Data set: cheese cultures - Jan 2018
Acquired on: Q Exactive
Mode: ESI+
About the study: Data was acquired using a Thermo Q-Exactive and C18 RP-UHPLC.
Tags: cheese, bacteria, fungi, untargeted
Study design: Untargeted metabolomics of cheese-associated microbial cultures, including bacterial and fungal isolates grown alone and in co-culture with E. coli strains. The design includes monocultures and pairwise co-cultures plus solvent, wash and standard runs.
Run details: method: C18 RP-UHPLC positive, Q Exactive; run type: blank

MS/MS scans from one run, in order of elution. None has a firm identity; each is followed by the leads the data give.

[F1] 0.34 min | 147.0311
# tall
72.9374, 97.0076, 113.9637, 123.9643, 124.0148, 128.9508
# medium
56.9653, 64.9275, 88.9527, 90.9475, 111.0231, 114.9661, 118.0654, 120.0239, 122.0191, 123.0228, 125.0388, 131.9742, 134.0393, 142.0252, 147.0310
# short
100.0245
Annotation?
Likely inorganic or metal-containing ion. Confidence 0.80.

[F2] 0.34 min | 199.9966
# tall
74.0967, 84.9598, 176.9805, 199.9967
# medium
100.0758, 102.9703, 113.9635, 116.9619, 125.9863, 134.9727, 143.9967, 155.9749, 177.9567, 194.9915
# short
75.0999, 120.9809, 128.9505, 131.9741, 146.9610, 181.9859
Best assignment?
Likely inorganic or metal-containing ion. Confidence 0.80.

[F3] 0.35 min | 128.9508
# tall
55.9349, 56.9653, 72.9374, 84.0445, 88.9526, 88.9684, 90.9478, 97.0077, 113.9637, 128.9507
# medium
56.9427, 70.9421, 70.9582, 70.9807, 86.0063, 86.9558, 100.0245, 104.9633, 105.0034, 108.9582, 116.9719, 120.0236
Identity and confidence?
Likely inorganic or metal-containing ion. Confidence 0.80.

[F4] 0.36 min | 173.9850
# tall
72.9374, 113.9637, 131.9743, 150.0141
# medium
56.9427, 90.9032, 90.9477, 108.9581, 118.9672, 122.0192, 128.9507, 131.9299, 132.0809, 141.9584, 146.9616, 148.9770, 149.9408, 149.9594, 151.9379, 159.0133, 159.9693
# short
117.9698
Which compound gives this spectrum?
Likely inorganic or metal-containing ion. Confidence 0.80.

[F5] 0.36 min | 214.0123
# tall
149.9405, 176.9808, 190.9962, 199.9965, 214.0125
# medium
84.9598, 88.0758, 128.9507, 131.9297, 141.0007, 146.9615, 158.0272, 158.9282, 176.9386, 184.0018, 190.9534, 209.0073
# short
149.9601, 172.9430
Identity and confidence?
Mass differences fit CH2O to 184.0018. No formula scored well. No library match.

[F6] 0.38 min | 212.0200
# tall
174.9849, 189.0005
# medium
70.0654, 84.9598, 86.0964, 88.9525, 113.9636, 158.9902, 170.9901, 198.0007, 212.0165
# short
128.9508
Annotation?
Tentative composition C9H10NOS2+. The call may need more than this one scan. Some main peaks are unassigned, so the spectrum may be mixed.

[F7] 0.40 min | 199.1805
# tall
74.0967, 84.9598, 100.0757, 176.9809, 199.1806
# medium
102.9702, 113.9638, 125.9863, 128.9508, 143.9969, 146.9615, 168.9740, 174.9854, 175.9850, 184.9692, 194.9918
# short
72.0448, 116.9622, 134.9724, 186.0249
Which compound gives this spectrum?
Ion formula C11H23N2O+; adduct and structure open. This scan alone may not settle the call. Some main peaks are unassigned, so the spectrum may be mixed.

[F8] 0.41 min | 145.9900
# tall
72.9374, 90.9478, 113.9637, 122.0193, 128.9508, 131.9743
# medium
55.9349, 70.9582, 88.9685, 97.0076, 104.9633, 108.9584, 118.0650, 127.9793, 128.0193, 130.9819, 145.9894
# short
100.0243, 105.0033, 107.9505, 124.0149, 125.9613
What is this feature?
Likely inorganic or metal-containing ion. Confidence 0.80.

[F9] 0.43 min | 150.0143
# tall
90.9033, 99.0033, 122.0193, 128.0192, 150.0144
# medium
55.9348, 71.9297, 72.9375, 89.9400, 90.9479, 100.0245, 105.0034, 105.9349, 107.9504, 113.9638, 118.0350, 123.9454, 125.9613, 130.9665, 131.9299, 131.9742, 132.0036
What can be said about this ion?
Mass differences fit H2O to 132.0036, CO to 122.0193. No formula scored well. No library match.

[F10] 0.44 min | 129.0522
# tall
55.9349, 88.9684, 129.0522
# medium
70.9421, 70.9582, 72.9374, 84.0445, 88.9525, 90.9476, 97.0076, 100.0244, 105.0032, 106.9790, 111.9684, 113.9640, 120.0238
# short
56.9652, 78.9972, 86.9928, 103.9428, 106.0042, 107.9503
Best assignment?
Tentative composition C4H10NaO3+. The call may need more than this one scan. Some main peaks are unassigned, so the spectrum may be mixed.

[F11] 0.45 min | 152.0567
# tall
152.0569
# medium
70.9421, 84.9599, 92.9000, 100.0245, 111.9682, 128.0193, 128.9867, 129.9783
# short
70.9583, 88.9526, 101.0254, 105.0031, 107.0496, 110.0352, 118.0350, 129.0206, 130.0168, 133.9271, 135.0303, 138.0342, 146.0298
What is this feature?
Tentative composition C5H6N5O+. This scan alone may not settle the call.

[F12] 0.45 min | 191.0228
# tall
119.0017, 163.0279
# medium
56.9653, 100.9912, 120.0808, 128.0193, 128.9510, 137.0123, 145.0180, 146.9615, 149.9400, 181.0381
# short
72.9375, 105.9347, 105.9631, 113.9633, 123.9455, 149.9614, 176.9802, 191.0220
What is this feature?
Likely metal adduct ion. Confidence 0.63.

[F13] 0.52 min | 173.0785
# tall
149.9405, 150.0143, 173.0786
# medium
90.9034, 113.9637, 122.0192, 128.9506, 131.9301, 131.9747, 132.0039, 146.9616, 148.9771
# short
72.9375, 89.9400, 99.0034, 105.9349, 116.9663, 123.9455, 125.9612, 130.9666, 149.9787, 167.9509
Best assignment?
Ion formula C6H14NaO4+; adduct and structure open. Another ion of the same compound would help confirm this.

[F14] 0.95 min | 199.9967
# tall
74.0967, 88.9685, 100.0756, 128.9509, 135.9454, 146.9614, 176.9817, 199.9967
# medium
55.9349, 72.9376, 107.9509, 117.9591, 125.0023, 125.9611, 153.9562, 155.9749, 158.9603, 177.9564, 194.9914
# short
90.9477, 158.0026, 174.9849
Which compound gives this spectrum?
Likely inorganic or metal-containing ion. Confidence 0.80.

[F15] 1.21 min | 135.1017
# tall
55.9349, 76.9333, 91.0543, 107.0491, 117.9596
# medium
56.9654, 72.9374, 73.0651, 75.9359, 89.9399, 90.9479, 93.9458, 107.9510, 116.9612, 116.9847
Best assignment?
Tentative composition C6H15O3+. The call may need more than this one scan. Some main peaks are unassigned, so the spectrum may be mixed.
